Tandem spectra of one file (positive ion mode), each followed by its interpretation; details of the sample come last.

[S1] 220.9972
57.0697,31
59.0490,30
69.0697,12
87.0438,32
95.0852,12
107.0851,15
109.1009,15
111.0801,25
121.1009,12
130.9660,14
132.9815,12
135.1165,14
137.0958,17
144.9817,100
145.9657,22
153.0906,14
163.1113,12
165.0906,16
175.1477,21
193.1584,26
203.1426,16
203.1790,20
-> Losses from the precursor: C2H5NO2 to 145.9657. Retention 27.1 min.

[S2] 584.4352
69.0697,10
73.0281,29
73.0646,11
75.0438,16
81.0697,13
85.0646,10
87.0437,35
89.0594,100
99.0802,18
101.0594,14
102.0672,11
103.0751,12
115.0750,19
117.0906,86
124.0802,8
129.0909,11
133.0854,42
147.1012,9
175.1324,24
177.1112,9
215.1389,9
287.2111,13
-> Fragment formulas: 133.0854 C6H13O3+, 117.0906 C6H13O2+, 89.0594 C4H9O2+. Ion formula probably C29H62NO10+. Retention 27.1 min.
Chance of each structure for C29H58O10 [M+NH4]+: 29% CCCCCCCCCCCCCOCCOCCOCCOCCOCCOCCOCCOCC(=O)O; 71% not listed

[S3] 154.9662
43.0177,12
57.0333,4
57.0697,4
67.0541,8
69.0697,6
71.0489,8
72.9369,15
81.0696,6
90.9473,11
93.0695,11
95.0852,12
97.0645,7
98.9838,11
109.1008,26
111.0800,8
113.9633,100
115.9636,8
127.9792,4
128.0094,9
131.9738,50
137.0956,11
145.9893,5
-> Likely iron adduct ion: FeC4H5NO2+. Retention 27.1 min.

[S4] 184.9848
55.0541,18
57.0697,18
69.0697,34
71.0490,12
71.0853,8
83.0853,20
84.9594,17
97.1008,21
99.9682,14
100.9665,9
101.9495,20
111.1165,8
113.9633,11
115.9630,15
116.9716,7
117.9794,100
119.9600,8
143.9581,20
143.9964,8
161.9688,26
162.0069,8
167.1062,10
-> Likely inorganic or metal-containing ion. This scan alone may not settle the call. Retention 27.1 min.

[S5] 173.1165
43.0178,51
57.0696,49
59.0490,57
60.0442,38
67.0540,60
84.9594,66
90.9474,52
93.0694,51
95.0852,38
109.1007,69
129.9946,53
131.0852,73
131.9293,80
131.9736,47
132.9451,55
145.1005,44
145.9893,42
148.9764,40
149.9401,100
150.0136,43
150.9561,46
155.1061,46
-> Losses from the precursor: H2O to 155.1061, CH2O2 + H2O to 109.1007. Fragment formulas: 109.1007 C8H13+, 67.0540 C5H7+. Likely formula C9H16O3 ([M+H]+, ion C9H17O3+). Retention 27.1 min.

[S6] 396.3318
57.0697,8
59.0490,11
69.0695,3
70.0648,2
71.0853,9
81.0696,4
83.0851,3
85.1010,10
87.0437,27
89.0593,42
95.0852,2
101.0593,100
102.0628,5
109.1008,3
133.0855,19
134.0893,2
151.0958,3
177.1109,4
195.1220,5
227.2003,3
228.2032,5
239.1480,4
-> Assigned ions: 101.0593 C5H9O2+, 89.0593 C4H9O2+. Likely formula C20H42O6 ([M+NH4]+, ion C20H46NO6+). Likely class: Organooxygen compounds. Retention 27.2 min.
Chance of each structure for C20H42O6 [M+NH4]+: 20% 2-[2-[2-[2-(2-decoxyethoxy)ethoxy]ethoxy]ethoxy]ethanol, CCCCCCCCCCOCCOCCOCCOCCOCCO; 6% CCCCCCCCC(C)OCCOCCOCCOCCOCCO; 3% CCCCCCC(C)CCOCCOCCOCCOCCOCCO; 71% not listed

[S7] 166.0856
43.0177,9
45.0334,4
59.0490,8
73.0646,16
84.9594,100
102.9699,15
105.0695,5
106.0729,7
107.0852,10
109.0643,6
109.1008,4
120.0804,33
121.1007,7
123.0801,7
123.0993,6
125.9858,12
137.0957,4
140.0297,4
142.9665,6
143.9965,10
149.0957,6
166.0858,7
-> Losses from the precursor: CH2O2 to 120.0804. Fragments: 123.0801 C8H11O+, 120.0804 C8H10N+, 107.0852 C8H11+, 73.0646 C4H9O+, 59.0490 C3H7O+, 43.0177 C2H3O+. Likely formula C9H11NO2 ([M+H]+, ion C9H12NO2+). Much of the strong signal is not assigned to this ion. Retention 27.3 min.

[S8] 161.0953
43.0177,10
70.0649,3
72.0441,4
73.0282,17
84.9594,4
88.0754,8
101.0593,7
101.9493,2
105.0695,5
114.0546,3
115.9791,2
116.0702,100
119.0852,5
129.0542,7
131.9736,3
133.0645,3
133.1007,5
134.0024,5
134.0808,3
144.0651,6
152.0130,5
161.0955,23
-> Ion formula probably C11H13O+. Possibly formed in the source. Much of the strong signal is not assigned to this ion. Retention 27.3 min.

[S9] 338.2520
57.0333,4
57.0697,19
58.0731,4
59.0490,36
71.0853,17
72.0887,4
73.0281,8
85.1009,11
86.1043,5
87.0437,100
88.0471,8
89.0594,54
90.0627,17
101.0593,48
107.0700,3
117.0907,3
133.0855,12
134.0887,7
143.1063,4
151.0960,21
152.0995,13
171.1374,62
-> Peaks explained: 171.1374 C10H19O2+, 151.0960 C6H15O4+, 101.0593 C5H9O2+, 89.0594 C4H9O2+, 87.0437 C4H7O2+, 59.0490 C3H7O+. Likely formula C16H32O6 ([M+NH4]+, ion C16H36NO6+). Retention 27.3 min.

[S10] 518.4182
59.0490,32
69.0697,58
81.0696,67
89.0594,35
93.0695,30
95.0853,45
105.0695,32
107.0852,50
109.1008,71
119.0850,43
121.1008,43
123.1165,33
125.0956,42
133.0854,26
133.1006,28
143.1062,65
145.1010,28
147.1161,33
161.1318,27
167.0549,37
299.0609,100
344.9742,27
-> By mass alone: 143.1062 C8H15O2+, 121.1008 C9H13+, 119.0850 C9H11+, 109.1008 C8H13+, 107.0852 C8H11+, 95.0853 C7H11+, 81.0696 C6H9+, 69.0697 C5H9+. Retention 27.3 min.

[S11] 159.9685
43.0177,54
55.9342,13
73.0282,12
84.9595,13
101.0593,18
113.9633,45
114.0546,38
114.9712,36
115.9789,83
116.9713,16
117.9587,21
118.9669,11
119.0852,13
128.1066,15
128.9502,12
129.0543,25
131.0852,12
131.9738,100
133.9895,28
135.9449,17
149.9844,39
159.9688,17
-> Likely iron adduct ion: FeC3H6NO3+. Retention 27.3 min.

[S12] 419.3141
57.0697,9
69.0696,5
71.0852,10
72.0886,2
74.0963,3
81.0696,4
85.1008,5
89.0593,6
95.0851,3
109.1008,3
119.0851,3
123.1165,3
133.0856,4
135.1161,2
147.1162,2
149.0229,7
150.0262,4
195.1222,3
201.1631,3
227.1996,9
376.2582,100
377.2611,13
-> Assigned ions: 227.1996 C14H27O2+, 71.0852 C5H11+. Likely formula C26H42O4 ([M+H]+, ion C26H43O4+). Retention 27.4 min.

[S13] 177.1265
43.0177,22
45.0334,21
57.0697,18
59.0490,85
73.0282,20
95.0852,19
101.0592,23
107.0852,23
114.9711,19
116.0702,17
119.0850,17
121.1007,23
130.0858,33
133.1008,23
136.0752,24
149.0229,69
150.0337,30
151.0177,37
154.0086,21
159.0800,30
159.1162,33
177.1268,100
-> Losses from the precursor: H2O to 159.1162. Likely formula C12H16O ([M+H]+, ion C12H17O+). Retention 27.4 min.

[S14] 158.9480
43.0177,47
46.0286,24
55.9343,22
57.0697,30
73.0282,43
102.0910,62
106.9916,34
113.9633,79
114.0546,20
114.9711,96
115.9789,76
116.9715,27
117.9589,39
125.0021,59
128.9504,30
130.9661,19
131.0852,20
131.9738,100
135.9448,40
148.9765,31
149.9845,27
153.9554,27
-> Likely iron adduct ion: FeC2H3N2O3+. Retention 27.4 min.

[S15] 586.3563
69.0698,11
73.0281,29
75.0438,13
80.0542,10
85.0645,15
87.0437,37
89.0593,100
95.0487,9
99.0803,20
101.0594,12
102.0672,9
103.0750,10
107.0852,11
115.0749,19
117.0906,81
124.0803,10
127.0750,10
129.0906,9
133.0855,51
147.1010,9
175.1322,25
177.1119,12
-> Fragments: 175.1322 C9H19O3+, 133.0855 C6H13O3+, 117.0906 C6H13O2+, 89.0593 C4H9O2+, 87.0437 C4H7O2+, 73.0281 C3H5O2+. Ion formula probably C30H52NO10+. Retention 27.4 min.

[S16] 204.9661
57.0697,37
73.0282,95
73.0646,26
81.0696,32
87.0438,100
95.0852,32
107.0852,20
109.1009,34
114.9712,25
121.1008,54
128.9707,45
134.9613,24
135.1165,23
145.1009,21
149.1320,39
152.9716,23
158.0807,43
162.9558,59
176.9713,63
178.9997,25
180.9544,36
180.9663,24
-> Losses from the precursor: CO to 176.9713, C2H2O to 162.9558. Retention 27.4 min.

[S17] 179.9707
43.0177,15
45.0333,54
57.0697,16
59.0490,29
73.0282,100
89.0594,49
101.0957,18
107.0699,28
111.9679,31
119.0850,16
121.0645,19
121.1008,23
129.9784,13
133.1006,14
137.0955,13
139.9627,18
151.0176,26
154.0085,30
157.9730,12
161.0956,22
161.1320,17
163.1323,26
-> By mass alone: 43.0177 C2H3O+. Retention 27.4 min.

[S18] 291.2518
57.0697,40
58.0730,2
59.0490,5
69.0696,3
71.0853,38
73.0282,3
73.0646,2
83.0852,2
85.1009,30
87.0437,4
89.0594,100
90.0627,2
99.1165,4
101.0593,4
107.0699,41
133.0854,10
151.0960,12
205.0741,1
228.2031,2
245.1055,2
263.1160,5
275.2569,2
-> Assigned ions: 107.0699 C4H11O3+, 57.0697 C4H9+. [M+H]+ of C16H34O4; a weak lead is 2-[2-(2-decoxyethoxy)ethoxy]ethanol, CCCCCCCCCCOCCOCCOCCO or something close to it. Likely class: Organooxygen compounds. Retention 27.4 min.
Chance of each structure for C16H34O4 [M+H]+: 55% 2-[2-(2-decoxyethoxy)ethoxy]ethanol, CCCCCCCCCCOCCOCCOCCO; 4% 2-[2-(2-decan-2-yloxyethoxy)ethoxy]ethanol, CCCCCCCCC(C)OCCOCCOCCO; 41% not listed

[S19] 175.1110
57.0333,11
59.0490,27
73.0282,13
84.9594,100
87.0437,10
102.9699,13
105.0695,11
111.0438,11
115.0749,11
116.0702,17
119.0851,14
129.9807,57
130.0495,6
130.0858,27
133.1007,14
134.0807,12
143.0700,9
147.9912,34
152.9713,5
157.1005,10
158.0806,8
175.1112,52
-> Losses from the precursor: H2O to 157.1005, C2H2O to 133.1007. Composition C12H15O+; not identified further. Possibly formed in the source. Much of the strong signal is not assigned to this ion. Retention 27.5 min.

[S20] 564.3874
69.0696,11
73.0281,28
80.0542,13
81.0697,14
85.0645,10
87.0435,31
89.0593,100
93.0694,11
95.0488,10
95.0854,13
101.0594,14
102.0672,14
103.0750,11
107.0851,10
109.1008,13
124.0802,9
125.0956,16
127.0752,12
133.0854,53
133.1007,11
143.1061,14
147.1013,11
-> Candidate ion formulas, none certain: C32H54NO7+ (score 0.86, explains 96%). Under C32H54NO7+: assigned ions: 125.0956 C8H13O+, 101.0594 C5H9O2+, 87.0435 C4H7O2+, 73.0281 C3H5O2+. Retention 27.5 min.

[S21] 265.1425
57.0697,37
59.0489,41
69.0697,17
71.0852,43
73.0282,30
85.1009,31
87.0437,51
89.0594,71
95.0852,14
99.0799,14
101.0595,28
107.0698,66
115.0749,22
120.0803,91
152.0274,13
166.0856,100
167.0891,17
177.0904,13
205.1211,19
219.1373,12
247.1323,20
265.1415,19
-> Losses from the precursor: H2O to 247.1323, CH2O2 to 219.1373, C2H4O2 to 205.1211. By mass alone: 120.0803 C8H10N+, 107.0698 C4H11O3+, 89.0594 C4H9O2+, 87.0437 C4H7O2+, 85.1009 C6H13+, 71.0852 C5H11+, 59.0489 C3H7O+, 57.0697 C4H9+. Retention 27.5 min.

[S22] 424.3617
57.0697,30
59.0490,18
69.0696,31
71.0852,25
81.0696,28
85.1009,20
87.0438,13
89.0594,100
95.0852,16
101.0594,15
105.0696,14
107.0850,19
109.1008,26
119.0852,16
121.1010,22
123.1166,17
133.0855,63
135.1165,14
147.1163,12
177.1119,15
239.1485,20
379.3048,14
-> Losses from the precursor: C2H7N to 379.3048. Peaks explained: 109.1008 C8H13+, 81.0696 C6H9+, 69.0696 C5H9+, 57.0697 C4H9+. [M+NH4]+ of C22H46O6; probably Laureth-5, CCCCCCCCCCCCOCCOCCOCCOCCOCCO or a near isomer. Retention 27.5 min.
Chance of each structure for C22H46O6 [M+NH4]+: 26% Laureth-5, CCCCCCCCCCCCOCCOCCOCCOCCOCCO; 3% CCCCCCC(C)CCCCOCCOCCOCCOCCOCCO; 3% CCCCCCCCC(C)CCOCCOCCOCCOCCOCCO; 68% not listed

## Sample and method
Source: Archangium primigenium
Acquired on: Orbitrap Fusion
Method: Orbitrap Fusion
Study: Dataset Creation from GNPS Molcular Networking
